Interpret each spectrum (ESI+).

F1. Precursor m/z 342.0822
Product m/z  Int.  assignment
168.069  98
203.037  52
204.040  26
228.033  26
296.050  43
297.064  27
324.071  398  C18H12ClFN3+ (H2O lost)
325.075  77
326.067  124
342.082  1000  C18H14ClFN3O+ precursor
Annotation?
[M+H]+ of C18H13ClFN3O, probably alpha-Hydroxymidazolam, OCc1ncc2n1-c1ccc(Cl)cc1C(c1ccccc1F)=NC2. A better scan would help confirm this. Retention time: 3.0 min.
Structure candidates for C18H13ClFN3O [M+H]+, most likely first: alpha-Hydroxymidazolam, OCc1ncc2n1-c1ccc(Cl)cc1C(c1ccccc1F)=NC2 0.73; 4-hydroxymidazolam, Cc1ncc2n1-c1ccc(Cl)cc1C(c1ccccc1F)=NC2O 0.09; not listed 0.18

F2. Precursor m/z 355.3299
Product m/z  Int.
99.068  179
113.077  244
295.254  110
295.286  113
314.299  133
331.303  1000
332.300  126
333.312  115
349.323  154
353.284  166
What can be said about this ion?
Formula: undetermined. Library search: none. Retention time: 5.0 min.

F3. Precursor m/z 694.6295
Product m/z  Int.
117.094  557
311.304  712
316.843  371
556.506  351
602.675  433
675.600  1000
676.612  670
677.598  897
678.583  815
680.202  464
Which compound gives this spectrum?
Precursor loses NH3 to 677.598, H2O to 676.612. Formula: undetermined. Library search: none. Retention time: 5.7 min.

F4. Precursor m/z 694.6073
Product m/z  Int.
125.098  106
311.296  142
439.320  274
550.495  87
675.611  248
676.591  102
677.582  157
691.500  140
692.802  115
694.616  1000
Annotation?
Precursor loses NH3 to 677.582, H2O to 676.591. Formula: undetermined. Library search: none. Retention time: 5.9 min.

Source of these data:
Organism or sample type: Homo sapiens
MS platform: maXis
Run type: standard
Dataset: DrugMetabolism
